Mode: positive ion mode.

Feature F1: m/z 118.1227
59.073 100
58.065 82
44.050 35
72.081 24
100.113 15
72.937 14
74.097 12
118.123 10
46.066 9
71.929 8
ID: [M+H]+ of C6H15NO; best candidate, uncertain: N,N-Diethylethanolamine, CCN(CC)CCO. This spectrum alone may not be enough to confirm it. Confidence 0.55.
Candidates for C6H15NO [M+H]+, with the chance of each: N,N-Diethylethanolamine, CCN(CC)CCO (0.55); something else (0.45)
Peaks: 46.066 C2H8N+ loss of C4H8O; 58.065 C3H8N+ loss of C3H8O; 72.081 C4H10N+ loss of C2H6O; 74.097 C4H12N+ loss of C2H4O; 100.113 C6H14N+ loss of H2O; 118.123 C6H16NO+ (precursor)

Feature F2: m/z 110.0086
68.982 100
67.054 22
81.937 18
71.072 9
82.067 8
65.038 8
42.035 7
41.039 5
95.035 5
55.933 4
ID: Reads as inorganic or metal-containing ion. Confidence 0.80.

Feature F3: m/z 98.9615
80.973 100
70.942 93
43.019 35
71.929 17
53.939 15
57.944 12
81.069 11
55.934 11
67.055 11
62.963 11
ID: Reads as inorganic or metal-containing ion. Confidence 0.80.

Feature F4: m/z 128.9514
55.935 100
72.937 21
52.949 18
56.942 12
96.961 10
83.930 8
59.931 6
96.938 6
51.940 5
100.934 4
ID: Reads as inorganic or metal-containing ion. Confidence 0.80.

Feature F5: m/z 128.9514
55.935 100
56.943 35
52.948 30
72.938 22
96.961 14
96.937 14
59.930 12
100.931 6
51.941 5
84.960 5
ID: Reads as inorganic or metal-containing ion. Confidence 0.80.

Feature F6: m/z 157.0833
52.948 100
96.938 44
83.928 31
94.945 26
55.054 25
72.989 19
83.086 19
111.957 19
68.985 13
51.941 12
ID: Unassigned.

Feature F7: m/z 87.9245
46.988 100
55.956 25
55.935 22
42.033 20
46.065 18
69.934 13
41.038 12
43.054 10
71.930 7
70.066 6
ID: Reads as inorganic or metal-containing ion. Confidence 0.80.

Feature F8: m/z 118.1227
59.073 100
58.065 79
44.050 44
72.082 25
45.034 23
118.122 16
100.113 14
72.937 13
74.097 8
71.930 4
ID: Likely N,N-Diethylethanolamine, CCN(CC)CCO (C6H15NO, [M+H]+). Likely class: Organonitrogen compounds. Confidence 0.80.
Candidates for C6H15NO [M+H]+, with the chance of each: N,N-Diethylethanolamine, CCN(CC)CCO (0.80); something else (0.20)
Peaks: 44.050 C2H6N+ loss of C4H10O; 58.065 C3H8N+ loss of C3H8O; 100.113 C6H14N+ loss of H2O; 118.122 C6H16NO+ (precursor)

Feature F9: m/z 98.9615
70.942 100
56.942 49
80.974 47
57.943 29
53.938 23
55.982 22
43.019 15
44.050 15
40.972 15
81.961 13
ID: No annotation.

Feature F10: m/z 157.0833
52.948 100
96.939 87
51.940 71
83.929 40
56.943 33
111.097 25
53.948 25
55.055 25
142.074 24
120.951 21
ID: No confident match or formula.

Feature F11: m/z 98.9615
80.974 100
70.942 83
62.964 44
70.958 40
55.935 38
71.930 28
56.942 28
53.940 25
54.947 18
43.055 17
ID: Reads as inorganic or metal-containing ion. Confidence 0.80.

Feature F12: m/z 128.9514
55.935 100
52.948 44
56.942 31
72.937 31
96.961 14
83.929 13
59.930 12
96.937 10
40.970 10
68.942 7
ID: Reads as inorganic or metal-containing ion. Confidence 0.80.

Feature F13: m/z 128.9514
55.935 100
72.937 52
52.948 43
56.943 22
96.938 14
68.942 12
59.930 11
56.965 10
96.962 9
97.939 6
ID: Reads as inorganic or metal-containing ion. Confidence 0.80.

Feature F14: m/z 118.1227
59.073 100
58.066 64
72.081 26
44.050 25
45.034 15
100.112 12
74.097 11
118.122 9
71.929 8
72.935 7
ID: Likely N,N-Diethylethanolamine, CCN(CC)CCO (C6H15NO, [M+H]+). Likely class: Organonitrogen compounds. Confidence 0.79.
Candidates for C6H15NO [M+H]+, with the chance of each: N,N-Diethylethanolamine, CCN(CC)CCO (0.79); something else (0.21)
Peaks: 45.034 C2H5O+ loss of C4H11N; 58.066 C3H8N+ loss of C3H8O; 72.081 C4H10N+ loss of C2H6O; 74.097 C4H12N+ loss of C2H4O; 100.112 C6H14N+ loss of H2O; 118.122 C6H16NO+ (precursor)

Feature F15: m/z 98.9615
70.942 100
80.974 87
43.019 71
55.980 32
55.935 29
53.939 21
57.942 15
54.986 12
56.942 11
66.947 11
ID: Reads as inorganic or metal-containing ion. Confidence 0.80.

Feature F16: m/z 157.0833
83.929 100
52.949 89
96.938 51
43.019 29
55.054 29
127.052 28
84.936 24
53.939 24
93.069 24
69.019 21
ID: No annotation.

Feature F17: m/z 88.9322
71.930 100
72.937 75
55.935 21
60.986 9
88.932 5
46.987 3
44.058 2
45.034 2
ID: Reads as inorganic or metal-containing ion. Confidence 0.80.

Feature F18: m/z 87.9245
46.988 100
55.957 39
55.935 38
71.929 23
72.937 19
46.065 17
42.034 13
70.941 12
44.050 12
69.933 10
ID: Reads as inorganic or metal-containing ion. Confidence 0.80.

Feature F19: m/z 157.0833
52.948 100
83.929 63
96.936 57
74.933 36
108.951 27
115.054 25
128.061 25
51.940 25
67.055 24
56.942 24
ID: No annotation.

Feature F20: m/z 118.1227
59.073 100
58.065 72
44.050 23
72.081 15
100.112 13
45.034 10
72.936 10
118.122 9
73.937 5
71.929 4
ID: Likely N,N-Diethylethanolamine, CCN(CC)CCO (C6H15NO, [M+H]+). Likely class: Organonitrogen compounds. Confidence 0.79.
Candidates for C6H15NO [M+H]+, with the chance of each: N,N-Diethylethanolamine, CCN(CC)CCO (0.79); something else (0.21)
Peaks: 44.050 C2H6N+ loss of C4H10O; 45.034 C2H5O+ loss of C4H11N; 58.065 C3H8N+ loss of C3H8O; 72.081 C4H10N+ loss of C2H6O; 100.112 C6H14N+ loss of H2O; 118.122 C6H16NO+ (precursor)

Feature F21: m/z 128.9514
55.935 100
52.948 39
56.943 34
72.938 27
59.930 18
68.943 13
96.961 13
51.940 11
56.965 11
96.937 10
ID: Reads as inorganic or metal-containing ion. Confidence 0.80.

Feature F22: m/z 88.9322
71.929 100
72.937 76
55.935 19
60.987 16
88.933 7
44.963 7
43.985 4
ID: Reads as inorganic or metal-containing ion. Confidence 0.80.

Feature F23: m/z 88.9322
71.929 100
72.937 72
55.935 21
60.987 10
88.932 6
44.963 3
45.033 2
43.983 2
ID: Reads as inorganic or metal-containing ion. Confidence 0.80.

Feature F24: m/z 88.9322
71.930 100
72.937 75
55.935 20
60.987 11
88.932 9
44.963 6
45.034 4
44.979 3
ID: Reads as inorganic or metal-containing ion. Confidence 0.80.

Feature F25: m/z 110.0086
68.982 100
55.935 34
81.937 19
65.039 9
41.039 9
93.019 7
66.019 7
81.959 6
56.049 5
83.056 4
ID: Reads as inorganic or metal-containing ion. Confidence 0.80.

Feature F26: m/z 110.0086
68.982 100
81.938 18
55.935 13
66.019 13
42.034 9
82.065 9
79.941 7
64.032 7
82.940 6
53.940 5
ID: Reads as inorganic or metal-containing ion. Confidence 0.80.

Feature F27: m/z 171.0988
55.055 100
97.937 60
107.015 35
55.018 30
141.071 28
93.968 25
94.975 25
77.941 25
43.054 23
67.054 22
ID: Low-mass fragments fit 43.054 C3H7+.

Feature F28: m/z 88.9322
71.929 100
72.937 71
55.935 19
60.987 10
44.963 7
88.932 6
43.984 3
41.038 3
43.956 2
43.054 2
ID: Reads as inorganic or metal-containing ion. Confidence 0.80.

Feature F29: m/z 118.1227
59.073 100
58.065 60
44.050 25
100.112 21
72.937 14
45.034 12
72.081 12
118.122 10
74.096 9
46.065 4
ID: Likely N,N-Diethylethanolamine, CCN(CC)CCO (C6H15NO, [M+H]+). Likely class: Organonitrogen compounds. Confidence 0.79.
Candidates for C6H15NO [M+H]+, with the chance of each: N,N-Diethylethanolamine, CCN(CC)CCO (0.79); something else (0.21)
Peaks: 44.050 C2H6N+ loss of C4H10O; 45.034 C2H5O+ loss of C4H11N; 46.065 C2H8N+ loss of C4H8O; 58.065 C3H8N+ loss of C3H8O; 72.081 C4H10N+ loss of C2H6O; 74.096 C4H12N+ loss of C2H4O; 100.112 C6H14N+ loss of H2O; 118.122 C6H16NO+ (precursor)

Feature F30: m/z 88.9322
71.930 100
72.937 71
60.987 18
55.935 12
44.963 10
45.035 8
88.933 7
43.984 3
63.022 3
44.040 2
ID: Reads as inorganic or metal-containing ion. Confidence 0.80.

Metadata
Organism: Homo sapiens
Mass spectrometer: 6545 Q-TOF LC/MS
Study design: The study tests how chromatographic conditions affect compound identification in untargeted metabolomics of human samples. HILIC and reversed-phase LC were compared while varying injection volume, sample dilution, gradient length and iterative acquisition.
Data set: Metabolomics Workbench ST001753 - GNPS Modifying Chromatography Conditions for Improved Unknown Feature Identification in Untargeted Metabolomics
